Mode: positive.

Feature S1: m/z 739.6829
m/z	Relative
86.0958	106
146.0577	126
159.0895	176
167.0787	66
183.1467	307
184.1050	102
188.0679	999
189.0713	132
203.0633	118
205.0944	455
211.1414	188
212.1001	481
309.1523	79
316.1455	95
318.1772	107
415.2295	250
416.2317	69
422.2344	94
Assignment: By mass alone: 86.0958 C5H12N+. RT 233 s.

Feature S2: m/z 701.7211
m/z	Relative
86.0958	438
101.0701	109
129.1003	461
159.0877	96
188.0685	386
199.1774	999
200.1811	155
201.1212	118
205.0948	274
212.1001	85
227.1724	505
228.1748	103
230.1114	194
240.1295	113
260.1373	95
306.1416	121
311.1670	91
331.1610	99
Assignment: By mass alone: 101.0701 C4H9N2O+, 86.0958 C5H12N+. Often a marker: 86.0958 (leucine or isoleucine immonium); isomers are possible. RT 233 s.

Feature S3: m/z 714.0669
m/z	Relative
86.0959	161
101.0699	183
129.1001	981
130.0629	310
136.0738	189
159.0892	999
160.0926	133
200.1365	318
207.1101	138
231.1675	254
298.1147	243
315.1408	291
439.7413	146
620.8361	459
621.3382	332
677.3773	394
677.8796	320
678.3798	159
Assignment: By mass alone: 101.0699 C4H9N2O+, 86.0959 C5H12N+. Often a marker: 86.0959 (leucine or isoleucine immonium); isomers are possible. RT 240 s.

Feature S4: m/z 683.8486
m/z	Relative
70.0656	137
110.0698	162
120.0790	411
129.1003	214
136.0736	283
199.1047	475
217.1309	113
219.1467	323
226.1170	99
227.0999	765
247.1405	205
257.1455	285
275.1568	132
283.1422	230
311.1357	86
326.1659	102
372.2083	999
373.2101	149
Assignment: By mass alone: 70.0656 C4H8N+. RT 241 s.

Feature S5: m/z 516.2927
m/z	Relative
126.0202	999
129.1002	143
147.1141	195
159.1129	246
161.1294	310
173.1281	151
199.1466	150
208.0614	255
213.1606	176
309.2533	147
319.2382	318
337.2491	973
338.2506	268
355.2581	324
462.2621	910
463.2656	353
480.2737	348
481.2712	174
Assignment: No annotation. RT 241 s.

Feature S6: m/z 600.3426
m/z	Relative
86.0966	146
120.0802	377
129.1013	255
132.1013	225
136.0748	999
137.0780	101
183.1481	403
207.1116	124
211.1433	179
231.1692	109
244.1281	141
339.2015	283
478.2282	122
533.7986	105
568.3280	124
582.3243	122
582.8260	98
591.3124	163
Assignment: By mass alone: 86.0966 C5H12N+. RT 242 s.

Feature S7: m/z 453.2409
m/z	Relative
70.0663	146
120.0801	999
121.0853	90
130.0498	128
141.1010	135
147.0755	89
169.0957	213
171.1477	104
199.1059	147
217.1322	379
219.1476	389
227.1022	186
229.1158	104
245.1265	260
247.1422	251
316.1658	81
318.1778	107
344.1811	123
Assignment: By mass alone: 147.0755 C5H11N2O3+, 130.0498 C5H8NO3+. RT 242 s.

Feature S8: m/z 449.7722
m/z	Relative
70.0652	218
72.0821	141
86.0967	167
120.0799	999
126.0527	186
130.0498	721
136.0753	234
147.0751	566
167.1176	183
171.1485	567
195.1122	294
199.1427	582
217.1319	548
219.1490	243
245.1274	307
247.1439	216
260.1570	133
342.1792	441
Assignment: By mass alone: 147.0751 C5H11N2O3+, 130.0498 C5H8NO3+, 86.0967 C5H12N+, 70.0652 C4H8N+. Often a marker: 86.0967 (leucine or isoleucine immonium), 70.0652 (proline immonium); isomers are possible. RT 243 s.

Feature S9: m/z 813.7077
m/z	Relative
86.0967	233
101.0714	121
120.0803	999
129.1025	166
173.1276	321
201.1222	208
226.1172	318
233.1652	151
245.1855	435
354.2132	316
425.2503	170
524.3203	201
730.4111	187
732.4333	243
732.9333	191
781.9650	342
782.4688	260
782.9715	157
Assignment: By mass alone: 101.0714 C4H9N2O+, 86.0967 C5H12N+. Often a marker: 86.0967 (leucine or isoleucine immonium); isomers are possible. RT 246 s.

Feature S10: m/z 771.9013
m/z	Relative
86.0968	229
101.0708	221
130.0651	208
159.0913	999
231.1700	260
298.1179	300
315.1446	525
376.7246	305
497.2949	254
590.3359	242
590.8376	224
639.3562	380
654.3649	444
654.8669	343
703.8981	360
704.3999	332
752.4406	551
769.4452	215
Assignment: By mass alone: 159.0913 C10H11N2+, 130.0651 C9H8N+, 101.0708 C4H9N2O+, 86.0968 C5H12N+. Often a marker: 159.0913 (tryptophan immonium), 130.0651 (indole methylene), 86.0968 (leucine or isoleucine immonium); isomers are possible. RT 246 s.

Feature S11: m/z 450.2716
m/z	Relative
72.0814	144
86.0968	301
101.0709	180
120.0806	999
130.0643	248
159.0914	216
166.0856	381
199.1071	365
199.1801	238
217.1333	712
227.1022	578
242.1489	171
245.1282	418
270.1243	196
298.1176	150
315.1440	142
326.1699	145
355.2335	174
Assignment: By mass alone: 159.0914 C10H11N2+, 130.0643 C9H8N+, 101.0709 C4H9N2O+, 86.0968 C5H12N+, 72.0814 C4H10N+. Often a marker: 159.0914 (tryptophan immonium), 130.0643 (indole methylene), 86.0968 (leucine or isoleucine immonium); isomers are possible. RT 247 s.

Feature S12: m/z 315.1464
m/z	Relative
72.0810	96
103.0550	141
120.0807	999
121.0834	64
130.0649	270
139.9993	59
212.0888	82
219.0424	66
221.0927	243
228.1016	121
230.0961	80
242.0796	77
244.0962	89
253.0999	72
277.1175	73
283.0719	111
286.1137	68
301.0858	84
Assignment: By mass alone: 130.0649 C9H8N+, 103.0550 C8H7+, 72.0810 C4H10N+. Often a marker: 130.0649 (indole methylene); isomers are possible. RT 248 s.

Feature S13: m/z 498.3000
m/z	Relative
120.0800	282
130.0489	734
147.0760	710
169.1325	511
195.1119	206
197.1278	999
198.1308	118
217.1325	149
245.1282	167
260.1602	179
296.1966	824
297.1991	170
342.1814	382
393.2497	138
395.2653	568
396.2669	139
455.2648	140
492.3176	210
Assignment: By mass alone: 147.0760 C5H11N2O3+, 130.0489 C5H8NO3+. Tentative formulas, best first: C25H44N3O5S+, score 0.10. RT 249 s.

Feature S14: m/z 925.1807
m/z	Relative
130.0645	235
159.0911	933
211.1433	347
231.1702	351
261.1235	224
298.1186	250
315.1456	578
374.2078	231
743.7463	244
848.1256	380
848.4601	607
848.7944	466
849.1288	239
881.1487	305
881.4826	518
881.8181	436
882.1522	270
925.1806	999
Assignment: By mass alone: 159.0911 C10H11N2+, 130.0645 C9H8N+. Often a marker: 159.0911 (tryptophan immonium), 130.0645 (indole methylene); isomers are possible. RT 250 s.

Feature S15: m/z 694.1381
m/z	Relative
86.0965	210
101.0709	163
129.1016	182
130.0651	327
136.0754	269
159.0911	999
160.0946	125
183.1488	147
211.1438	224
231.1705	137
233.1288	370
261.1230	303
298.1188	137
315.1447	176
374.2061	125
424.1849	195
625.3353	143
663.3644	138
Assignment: By mass alone: 159.0911 C10H11N2+, 130.0651 C9H8N+, 101.0709 C4H9N2O+, 86.0965 C5H12N+. Often a marker: 159.0911 (tryptophan immonium), 130.0651 (indole methylene), 86.0965 (leucine or isoleucine immonium); isomers are possible. RT 252 s.

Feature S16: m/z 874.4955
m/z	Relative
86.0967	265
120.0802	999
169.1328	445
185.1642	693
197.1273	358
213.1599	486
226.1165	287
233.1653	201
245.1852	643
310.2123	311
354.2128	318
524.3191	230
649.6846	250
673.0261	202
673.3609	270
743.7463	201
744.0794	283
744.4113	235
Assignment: By mass alone: 86.0967 C5H12N+. Often a marker: 86.0967 (leucine or isoleucine immonium); isomers are possible. RT 254 s.

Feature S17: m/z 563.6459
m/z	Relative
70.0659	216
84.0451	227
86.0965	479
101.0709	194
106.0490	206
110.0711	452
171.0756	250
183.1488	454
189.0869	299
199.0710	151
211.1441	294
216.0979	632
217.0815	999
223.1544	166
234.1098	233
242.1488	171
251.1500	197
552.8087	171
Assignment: By mass alone: 171.0756 C7H11N2O3+, 106.0490 C3H8NO3+, 101.0709 C4H9N2O+, 86.0965 C5H12N+, 84.0451 C4H6NO+, 70.0659 C4H8N+. Often a marker: 86.0965 (leucine or isoleucine immonium), 84.0451 (glutamate or glutamine fragment), 70.0659 (proline immonium); isomers are possible. RT 254 s.

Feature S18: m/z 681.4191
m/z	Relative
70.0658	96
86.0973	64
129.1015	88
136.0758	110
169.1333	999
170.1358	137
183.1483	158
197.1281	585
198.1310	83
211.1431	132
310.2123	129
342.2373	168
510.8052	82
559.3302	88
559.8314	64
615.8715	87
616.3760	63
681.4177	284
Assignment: Ion formula probably C33H57N6O9+. RT 256 s.
Fragment ions: 70.0658 C4H8N+; 136.0758 C8H10NO+; 169.1333 C9H17N2O+; 183.1483 C10H19N2O+; 197.1281 C10H17N2O2+; 211.1431 C11H19N2O2+; 310.2123 C16H28N3O3+; 342.2373 C17H32N3O4+; 559.3302 C26H47N4O9+; 681.4177 precursor

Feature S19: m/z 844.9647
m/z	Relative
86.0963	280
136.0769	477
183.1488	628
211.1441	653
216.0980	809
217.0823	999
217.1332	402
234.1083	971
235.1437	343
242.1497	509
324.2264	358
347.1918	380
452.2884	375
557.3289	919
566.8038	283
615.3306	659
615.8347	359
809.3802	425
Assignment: By mass alone: 86.0963 C5H12N+. Often a marker: 86.0963 (leucine or isoleucine immonium); isomers are possible. RT 256 s.

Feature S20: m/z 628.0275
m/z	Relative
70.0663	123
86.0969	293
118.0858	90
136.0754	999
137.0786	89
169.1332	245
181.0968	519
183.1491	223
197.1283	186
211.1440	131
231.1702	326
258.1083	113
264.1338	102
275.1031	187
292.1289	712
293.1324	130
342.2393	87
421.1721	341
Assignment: By mass alone: 118.0858 C5H12NO2+, 86.0969 C5H12N+. Often a marker: 86.0969 (leucine or isoleucine immonium); isomers are possible. RT 260 s.

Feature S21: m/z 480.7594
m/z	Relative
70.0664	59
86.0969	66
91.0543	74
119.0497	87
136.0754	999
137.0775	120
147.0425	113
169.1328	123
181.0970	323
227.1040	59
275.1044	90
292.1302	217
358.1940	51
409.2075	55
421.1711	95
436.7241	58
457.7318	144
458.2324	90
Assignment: By mass alone: 91.0543 C7H7+, 86.0969 C5H12N+. RT 261 s.

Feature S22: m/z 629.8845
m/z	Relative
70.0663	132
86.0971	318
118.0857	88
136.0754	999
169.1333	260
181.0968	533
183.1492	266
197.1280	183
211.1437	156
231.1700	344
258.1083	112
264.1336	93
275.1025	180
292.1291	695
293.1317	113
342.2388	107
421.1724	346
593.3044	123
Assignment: By mass alone: 118.0857 C5H12NO2+, 86.0971 C5H12N+. Often a marker: 86.0971 (leucine or isoleucine immonium); isomers are possible. RT 262 s.

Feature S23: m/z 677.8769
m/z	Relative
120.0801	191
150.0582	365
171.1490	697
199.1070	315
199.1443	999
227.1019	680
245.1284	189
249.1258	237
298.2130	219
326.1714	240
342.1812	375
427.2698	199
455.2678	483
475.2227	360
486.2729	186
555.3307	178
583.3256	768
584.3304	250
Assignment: By mass alone: 171.1490 C9H19N2O+. RT 262 s.

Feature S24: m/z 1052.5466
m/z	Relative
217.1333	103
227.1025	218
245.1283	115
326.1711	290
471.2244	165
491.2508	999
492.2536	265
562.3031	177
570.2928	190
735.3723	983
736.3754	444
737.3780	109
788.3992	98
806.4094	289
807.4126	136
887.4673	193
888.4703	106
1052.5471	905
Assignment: Tentatively CC(NC(=O)C(NC(=O)C(N)Cc1ccccc1)C(C)C)C(=O)N1CCCC1C(=O)NC(Cc1ccccc1)C(=O)N1CCCC1C(=O)NC(CCC(=O)O)C(=O)NC(C(=O)NC(Cc1ccccc1)C(=O)O)C(C)C or a related isomer (C55H73N9O12, [M+H]+). Likely class: Carboxylic acids and derivatives. RT 263 s.
Candidates for C55H73N9O12 [M+H]+, with the chance of each: CC(NC(=O)C(NC(=O)C(N)Cc1ccccc1)C(C)C)C(=O)N1CCCC1C(=O)NC(Cc1ccccc1)C(=O)N1CCCC1C(=O)NC(CCC(=O)O)C(=O)NC(C(=O)NC(Cc1ccccc1)C(=O)O)C(C)C (67%); something else (33%)
Fragment ions: 217.1333 C13H17N2O+; 245.1283 C14H17N2O2+; 1052.5471 precursor

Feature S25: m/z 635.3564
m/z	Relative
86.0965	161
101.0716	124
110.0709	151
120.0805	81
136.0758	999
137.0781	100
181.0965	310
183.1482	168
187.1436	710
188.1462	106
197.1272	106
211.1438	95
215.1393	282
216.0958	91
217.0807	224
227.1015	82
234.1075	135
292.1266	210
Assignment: By mass alone: 136.0758 C8H10NO+, 101.0716 C4H9N2O+, 86.0965 C5H12N+. Often a marker: 136.0758 (tyrosine immonium), 86.0965 (leucine or isoleucine immonium); isomers are possible. RT 263 s.

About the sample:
Species: Mus musculus
Acquired on: impact
Run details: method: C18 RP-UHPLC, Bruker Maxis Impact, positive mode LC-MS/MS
